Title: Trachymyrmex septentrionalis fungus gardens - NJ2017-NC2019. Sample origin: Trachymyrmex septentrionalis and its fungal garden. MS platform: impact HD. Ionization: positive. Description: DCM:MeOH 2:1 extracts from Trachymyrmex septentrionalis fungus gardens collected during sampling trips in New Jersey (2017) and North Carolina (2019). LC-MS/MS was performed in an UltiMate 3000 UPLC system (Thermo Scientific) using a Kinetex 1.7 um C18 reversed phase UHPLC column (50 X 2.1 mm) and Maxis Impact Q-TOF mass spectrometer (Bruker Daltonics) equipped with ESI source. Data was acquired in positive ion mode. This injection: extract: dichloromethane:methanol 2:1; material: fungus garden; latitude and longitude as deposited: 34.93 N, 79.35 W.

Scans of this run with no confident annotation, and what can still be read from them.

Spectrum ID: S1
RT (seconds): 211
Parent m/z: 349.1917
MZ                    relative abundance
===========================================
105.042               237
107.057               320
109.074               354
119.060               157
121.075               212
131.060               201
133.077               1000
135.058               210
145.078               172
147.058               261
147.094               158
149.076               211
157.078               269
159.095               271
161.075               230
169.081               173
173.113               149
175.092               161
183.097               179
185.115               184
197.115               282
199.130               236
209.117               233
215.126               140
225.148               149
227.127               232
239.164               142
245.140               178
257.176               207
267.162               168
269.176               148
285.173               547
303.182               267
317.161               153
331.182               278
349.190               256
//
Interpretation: Tentative composition C22H25N2O2+. Another ion of the same compound would help confirm this. Some main peaks are unassigned, so the spectrum may be mixed.

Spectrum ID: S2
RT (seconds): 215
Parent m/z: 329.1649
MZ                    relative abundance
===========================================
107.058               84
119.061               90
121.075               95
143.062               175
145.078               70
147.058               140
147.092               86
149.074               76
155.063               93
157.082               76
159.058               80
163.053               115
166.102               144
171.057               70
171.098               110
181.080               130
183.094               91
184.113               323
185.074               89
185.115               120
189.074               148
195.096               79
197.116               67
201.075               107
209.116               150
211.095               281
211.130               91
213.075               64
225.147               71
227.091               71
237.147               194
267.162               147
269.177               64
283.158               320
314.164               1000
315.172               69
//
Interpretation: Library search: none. Formula: undetermined. Mass differences fit CH2O2 to 283.158. Low-mass fragments fit 119.061 C7H7N2+.

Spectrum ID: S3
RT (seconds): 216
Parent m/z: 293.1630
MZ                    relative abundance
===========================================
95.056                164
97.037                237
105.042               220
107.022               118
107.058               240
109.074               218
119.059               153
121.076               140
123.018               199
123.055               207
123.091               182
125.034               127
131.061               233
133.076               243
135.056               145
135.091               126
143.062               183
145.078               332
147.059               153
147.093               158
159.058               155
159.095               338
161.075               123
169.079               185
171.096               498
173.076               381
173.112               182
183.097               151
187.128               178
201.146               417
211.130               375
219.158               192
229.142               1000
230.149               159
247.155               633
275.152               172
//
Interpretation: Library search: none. Formula: undetermined. Mass differences fit H2O to 275.152. Low-mass fragments fit 133.076 C8H9N2+, 123.091 C7H11N2+, 123.055 C6H7N2O+, 121.076 C7H9N2+.
